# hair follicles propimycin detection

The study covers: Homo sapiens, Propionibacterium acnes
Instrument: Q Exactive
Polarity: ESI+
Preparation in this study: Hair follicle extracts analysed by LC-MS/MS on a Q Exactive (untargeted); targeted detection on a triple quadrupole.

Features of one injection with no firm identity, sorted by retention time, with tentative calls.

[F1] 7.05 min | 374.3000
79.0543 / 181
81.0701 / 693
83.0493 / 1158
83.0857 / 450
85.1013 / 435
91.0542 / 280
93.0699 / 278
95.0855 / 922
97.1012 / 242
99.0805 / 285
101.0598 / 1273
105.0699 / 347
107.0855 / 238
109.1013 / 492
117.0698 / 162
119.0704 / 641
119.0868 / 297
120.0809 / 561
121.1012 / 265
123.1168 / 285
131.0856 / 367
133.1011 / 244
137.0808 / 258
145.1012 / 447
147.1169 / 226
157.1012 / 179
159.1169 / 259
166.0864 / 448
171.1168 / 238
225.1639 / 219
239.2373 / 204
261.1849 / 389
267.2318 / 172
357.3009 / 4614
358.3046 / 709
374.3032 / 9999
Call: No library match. No confident formula. Low-mass fragments fit 171.1168 C13H15+, 159.1169 C12H15+, 145.1012 C11H13+, 133.1011 C10H13+, 131.0856 C10H11+, 120.0809 C8H10N+, 119.0704 C5H11O3+, 109.1013 C8H13+, 107.0855 C8H11+, 105.0699 C8H9+, 101.0598 C5H9O2+, 99.0805 C6H11O+, 97.1012 C7H13+, 95.0855 C7H11+, 93.0699 C7H9+, 91.0542 C7H7+, 85.1013 C6H13+, 83.0857 C6H11+, 83.0493 C5H7O+, 81.0701 C6H9+.

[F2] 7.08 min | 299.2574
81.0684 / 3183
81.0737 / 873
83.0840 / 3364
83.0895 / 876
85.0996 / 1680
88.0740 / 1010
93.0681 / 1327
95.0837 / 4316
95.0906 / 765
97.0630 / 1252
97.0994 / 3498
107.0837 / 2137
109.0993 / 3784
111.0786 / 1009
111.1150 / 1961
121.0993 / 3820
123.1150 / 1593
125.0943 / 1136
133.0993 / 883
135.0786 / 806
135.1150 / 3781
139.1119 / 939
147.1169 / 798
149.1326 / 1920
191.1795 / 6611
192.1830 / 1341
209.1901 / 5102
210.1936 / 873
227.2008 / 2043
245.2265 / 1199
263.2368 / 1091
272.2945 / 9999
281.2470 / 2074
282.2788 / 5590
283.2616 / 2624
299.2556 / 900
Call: The ion is C18H35O3+. This scan alone may not settle the call. Some main peaks are unassigned, so the spectrum may be mixed.

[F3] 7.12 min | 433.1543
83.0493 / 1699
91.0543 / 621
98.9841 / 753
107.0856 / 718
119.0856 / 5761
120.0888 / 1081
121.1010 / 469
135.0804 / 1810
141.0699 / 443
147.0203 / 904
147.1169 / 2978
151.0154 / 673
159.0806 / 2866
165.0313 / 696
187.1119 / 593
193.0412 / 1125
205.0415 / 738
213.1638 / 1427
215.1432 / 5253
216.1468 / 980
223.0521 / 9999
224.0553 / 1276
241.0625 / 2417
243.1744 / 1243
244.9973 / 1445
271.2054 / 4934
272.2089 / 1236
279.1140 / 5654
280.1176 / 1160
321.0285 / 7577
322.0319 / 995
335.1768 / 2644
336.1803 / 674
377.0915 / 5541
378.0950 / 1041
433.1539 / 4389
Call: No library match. Candidate ion formulas, none certain: C24H27NaO4P+, score 0.09. Losses from the precursor: C4H8 to 377.0915, H3PO4 to 335.1768. Low-mass fragments fit 147.1169 C11H15+, 135.0804 C9H11O+, 119.0856 C9H11+, 107.0856 C8H11+, 91.0543 C7H7+, 83.0493 C5H7O+.

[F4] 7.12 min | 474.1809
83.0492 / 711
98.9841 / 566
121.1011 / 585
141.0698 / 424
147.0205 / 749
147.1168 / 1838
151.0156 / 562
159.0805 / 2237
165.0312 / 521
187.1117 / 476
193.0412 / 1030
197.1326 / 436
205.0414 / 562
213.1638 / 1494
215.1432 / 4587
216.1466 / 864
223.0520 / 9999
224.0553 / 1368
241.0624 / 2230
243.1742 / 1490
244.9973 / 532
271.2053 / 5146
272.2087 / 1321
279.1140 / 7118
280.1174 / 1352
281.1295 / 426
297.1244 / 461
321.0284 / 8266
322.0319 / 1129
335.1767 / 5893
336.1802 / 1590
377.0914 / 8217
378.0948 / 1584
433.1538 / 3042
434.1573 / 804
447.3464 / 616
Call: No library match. No confident formula. Low-mass fragments fit 147.1168 C11H15+, 83.0492 C5H7O+.

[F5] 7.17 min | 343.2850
79.0544 / 1736 [C6H7+]
81.0700 / 6074 [C6H9+]
83.0856 / 4296 [C6H11+]
85.1012 / 1144 [C6H13+]
93.0698 / 2920 [C7H9+]
95.0855 / 6454 [C7H11+]
97.0648 / 2063 [C6H9O+]
97.1012 / 3703 [C7H13+]
100.0758 / 1140
107.0856 / 3427 [C8H11+]
109.1012 / 3742 [C8H13+]
111.0806 / 1214 [C7H11O+]
111.1168 / 1504 [C8H15+]
121.1012 / 9315
122.1044 / 1150
123.1168 / 1640
135.1168 / 7724
136.1202 / 955
137.1324 / 1374 [C10H17+]
139.1135 / 671
149.1326 / 3742 [C11H17+ (loss of C9H22O4)]
151.1482 / 1138 [C11H19+ (loss of C9H20O4)]
156.1384 / 9999
163.1505 / 1410
177.1638 / 715 [C13H21+ (loss of C7H18O4)]
233.2264 / 7148 [C17H29+ (loss of C3H10O4)]
234.2298 / 1368
251.2367 / 5244 [C17H31O+ (loss of C3H8O3)]
252.2406 / 1315
269.2523 / 690
296.2999 / 632
297.2973 / 4560
298.3007 / 1052
324.3261 / 706
325.2735 / 4052 [C20H37O3+ (loss of H2O)]
326.2762 / 1016
Call: The ion is C20H39O4+.

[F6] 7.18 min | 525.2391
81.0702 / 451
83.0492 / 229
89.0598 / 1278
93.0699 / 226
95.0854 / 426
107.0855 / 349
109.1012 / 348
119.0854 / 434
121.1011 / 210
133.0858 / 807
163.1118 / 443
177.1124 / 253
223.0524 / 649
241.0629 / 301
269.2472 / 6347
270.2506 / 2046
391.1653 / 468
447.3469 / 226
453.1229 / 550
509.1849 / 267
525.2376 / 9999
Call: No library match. No confident formula. Low-mass fragments fit 163.1118 C11H15O+, 119.0854 C9H11+, 109.1012 C8H13+, 107.0855 C8H11+, 95.0854 C7H11+, 89.0598 C4H9O2+, 81.0702 C6H9+. Commonly read as 89.0598 (polyethylene glycol unit), though other structures fit.

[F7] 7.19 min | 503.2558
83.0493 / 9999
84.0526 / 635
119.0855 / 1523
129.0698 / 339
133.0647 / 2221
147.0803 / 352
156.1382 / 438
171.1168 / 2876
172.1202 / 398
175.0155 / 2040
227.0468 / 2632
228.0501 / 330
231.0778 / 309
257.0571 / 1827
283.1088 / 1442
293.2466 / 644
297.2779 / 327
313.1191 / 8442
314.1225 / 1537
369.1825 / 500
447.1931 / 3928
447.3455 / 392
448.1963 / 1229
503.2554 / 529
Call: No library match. No confident formula. Losses from the precursor: C4H8 to 447.1931. Low-mass fragments fit 171.1168 C13H15+, 119.0855 C9H11+, 83.0493 C5H7O+.

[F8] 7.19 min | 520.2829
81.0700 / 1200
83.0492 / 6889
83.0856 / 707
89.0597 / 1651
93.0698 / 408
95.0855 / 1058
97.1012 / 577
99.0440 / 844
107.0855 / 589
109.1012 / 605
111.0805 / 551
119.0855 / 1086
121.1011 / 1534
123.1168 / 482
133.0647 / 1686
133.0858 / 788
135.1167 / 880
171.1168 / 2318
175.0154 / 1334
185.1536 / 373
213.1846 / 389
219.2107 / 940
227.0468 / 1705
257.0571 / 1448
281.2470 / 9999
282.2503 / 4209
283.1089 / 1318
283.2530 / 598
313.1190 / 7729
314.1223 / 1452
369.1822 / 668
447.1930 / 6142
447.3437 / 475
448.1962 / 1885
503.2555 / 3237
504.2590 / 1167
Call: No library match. No confident formula. Losses from the precursor: NH3 to 503.2555. Low-mass fragments fit 171.1168 C13H15+, 119.0855 C9H11+, 111.0805 C7H11O+, 109.1012 C8H13+, 107.0855 C8H11+, 97.1012 C7H13+, 95.0855 C7H11+, 89.0597 C4H9O2+, 83.0856 C6H11+, 83.0492 C5H7O+, 81.0700 C6H9+. Commonly read as 89.0597 (polyethylene glycol unit), though other structures fit.

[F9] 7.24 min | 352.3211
79.0544 / 1346 [C6H7+]
81.0700 / 8817 [C6H9+]
83.0493 / 800 [C5H7O+]
83.0856 / 3244 [C6H11+]
85.1013 / 859 [C6H13+]
91.0543 / 1039 [C7H7+]
93.0699 / 1937 [C7H9+]
95.0855 / 9999 [C7H11+]
96.0888 / 953
97.0648 / 907 [C6H9O+]
97.1012 / 2741 [C7H13+]
105.0699 / 1029 [C8H9+]
107.0855 / 1822 [C8H11+]
109.1012 / 6308 [C8H13+]
111.1167 / 944 [C8H15+]
119.0856 / 1492 [C9H11+]
121.1011 / 2461
123.1168 / 3935
127.1116 / 780 [C8H15O+]
133.1012 / 1864 [C10H13+]
135.1167 / 1903
137.1326 / 1318 [C10H17+]
147.1168 / 1280 [C11H15+]
149.1326 / 932 [C11H17+]
151.1485 / 635 [C11H19+]
161.1324 / 994 [C12H17+ (loss of C10H25NO2)]
163.1482 / 717 [C12H19+ (loss of C10H23NO2)]
175.1483 / 858 [C13H19+ (loss of C9H23NO2)]
221.1903 / 807 [C15H25O+ (loss of C7H17NO)]
273.2570 / 1448 [C20H33+ (loss of C2H9NO2)]
291.2680 / 742 [C20H35O+ (loss of C2H7NO)]
317.2836 / 892 [C22H37O+ (loss of H2O + NH3)]
334.3112 / 1869 [C22H40NO+ (loss of H2O)]
335.2929 / 5410 [C22H39O2+ (loss of NH3)]
336.3022 / 1399
352.3213 / 7070 [precursor]
Call: Tentatively the lipid FA 22:3 (C22H38O2, [M+NH4]+).

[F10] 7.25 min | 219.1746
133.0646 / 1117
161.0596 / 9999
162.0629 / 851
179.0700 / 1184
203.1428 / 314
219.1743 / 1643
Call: Best ion formula, uncertain: C15H23O+. Some main peaks are unassigned, so the spectrum may be mixed.

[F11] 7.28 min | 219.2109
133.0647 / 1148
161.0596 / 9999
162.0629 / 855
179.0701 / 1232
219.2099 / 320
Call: The ion is C16H27+. This scan alone may not settle the call. Some main peaks are unassigned, so the spectrum may be mixed.

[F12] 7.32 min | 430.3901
79.0543 / 315
81.0700 / 1665 [C6H9+]
83.0856 / 1195 [C6H11+]
85.1012 / 1044 [C6H13+]
89.0597 / 811
93.0698 / 344
95.0855 / 1979 [C7H11+]
97.0648 / 341
97.1012 / 719 [C7H13+]
98.0964 / 1252 [C6H12N+]
99.0440 / 826 [C5H7O2+]
107.0855 / 1036 [C8H11+]
109.1012 / 1084 [C8H13+]
111.0804 / 467 [C7H11O+]
116.1070 / 635 [C6H14NO+]
119.0855 / 6645 [C9H11+]
121.1011 / 1468
123.1167 / 755
129.0545 / 312
133.0860 / 344
135.0804 / 2383 [C9H11O+]
135.1167 / 752
137.1324 / 395
156.1384 / 1659 [C9H18NO+]
174.1488 / 5009 [C9H20NO2+]
175.1523 / 570
185.1532 / 307
188.1280 / 1116 [C9H18NO3+]
213.1849 / 349
219.2108 / 985 [C16H27+]
281.2470 / 9999
282.2504 / 1424
297.2781 / 9159 [C19H37O2+ (loss of C6H15NO2)]
298.2815 / 2293
430.3890 / 8505 [precursor]
Call: Best ion formula, uncertain: C25H52NO4+. This scan alone may not settle the call.
Structure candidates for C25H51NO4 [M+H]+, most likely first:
  CCCCCCCCCCCCCCCC(=O)OC(C)CN(CC(C)O)CC(C)O (in silico) 0.11
  not listed 0.89

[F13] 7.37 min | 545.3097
83.0492 / 2121 [C5H7O+]
89.0598 / 435
101.0597 / 873 [C5H9O2+]
107.0491 / 3755 [C7H7O+ hydroxybenzyl]
108.0524 / 304
119.0855 / 331
149.0597 / 2127 [C9H9O2+]
159.0805 / 533 [C11H11O+]
161.0809 / 951 [C7H13O4+]
163.1117 / 6616 [C11H15O+]
164.1151 / 835
205.1223 / 315
267.1224 / 9999 [C14H19O5+]
268.1257 / 1672
307.2623 / 493 [C20H35O2+]
323.1850 / 6601 [C18H27O5+]
324.1882 / 1512
415.1751 / 2605 [C23H27O7+ (loss of C8H18O)]
416.1783 / 765
471.2375 / 1258 [C27H35O7+ (loss of C4H10O)]
472.2411 / 450
527.3001 / 1272 [C31H43O7+ (loss of H2O)]
528.3036 / 520
Call: [M+H]+ of C31H44O8, probably CC(C)(C)c1cc(CCC(=O)OCC(CO)(CO)COC(=O)CCc2ccc(O)c(C(C)(C)C)c2)ccc1O.
Structure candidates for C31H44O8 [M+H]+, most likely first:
  CC(C)(C)c1cc(CCC(=O)OCC(CO)(CO)COC(=O)CCc2ccc(O)c(C(C)(C)C)c2)ccc1O 0.71
  not listed 0.29

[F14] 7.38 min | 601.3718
83.0492 / 1933 [C5H7O+]
89.0597 / 807
101.0596 / 770 [C5H9O2+]
107.0490 / 2925 [C7H7O+]
133.0857 / 496
149.0596 / 1738 [C9H9O2+]
159.0804 / 480 [C11H11O+]
161.0808 / 748 [C7H13O4+]
163.1116 / 5190 [C11H15O+]
164.1151 / 617
205.1222 / 327
219.1743 / 726 [C15H23O+]
267.1222 / 9999 [C14H19O5+]
268.1255 / 1640
323.1848 / 7431 [C18H27O5+]
324.1881 / 1629
415.1749 / 2959 [C23H27O7+ (loss of C12H26O)]
416.1786 / 907
433.1852 / 612 [C23H29O8+ (loss of C12H24)]
471.2372 / 1704 [C27H35O7+ (loss of C8H18O)]
472.2408 / 626
527.2999 / 1659 [C31H43O7+ (loss of C4H10O)]
528.3034 / 637
Call: Best ion formula, uncertain: C35H53O8+.
Structure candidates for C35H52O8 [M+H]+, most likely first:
  CC(C)(C)c1cc(CCC(=O)OCC(CO)(CO)COC(=O)CCc2cc(C(C)(C)C)c(O)c(C(C)(C)C)c2)ccc1O (in silico) 0.16
  not listed 0.84

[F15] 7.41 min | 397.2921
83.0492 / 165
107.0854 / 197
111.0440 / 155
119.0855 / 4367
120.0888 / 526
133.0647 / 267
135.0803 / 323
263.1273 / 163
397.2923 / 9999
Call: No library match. No confident formula. Low-mass fragments fit 119.0855 C9H11+.

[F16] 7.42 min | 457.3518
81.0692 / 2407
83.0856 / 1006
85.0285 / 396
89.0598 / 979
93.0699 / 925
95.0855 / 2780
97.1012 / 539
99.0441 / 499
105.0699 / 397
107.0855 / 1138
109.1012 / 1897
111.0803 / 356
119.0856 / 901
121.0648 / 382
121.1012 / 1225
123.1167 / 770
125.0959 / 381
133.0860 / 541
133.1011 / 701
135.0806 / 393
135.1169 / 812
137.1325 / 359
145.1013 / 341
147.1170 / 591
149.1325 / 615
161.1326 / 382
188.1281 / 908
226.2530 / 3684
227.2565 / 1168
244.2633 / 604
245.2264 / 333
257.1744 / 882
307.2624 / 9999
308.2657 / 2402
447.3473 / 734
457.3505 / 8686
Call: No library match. No confident formula. Low-mass fragments fit 149.1325 C11H17+, 147.1170 C11H15+, 133.1011 C10H13+, 133.0860 C6H13O3+, 119.0856 C9H11+, 109.1012 C8H13+, 107.0855 C8H11+, 97.1012 C7H13+, 95.0855 C7H11+, 93.0699 C7H9+, 89.0598 C4H9O2+, 83.0856 C6H11+, 81.0692 C6H9+.
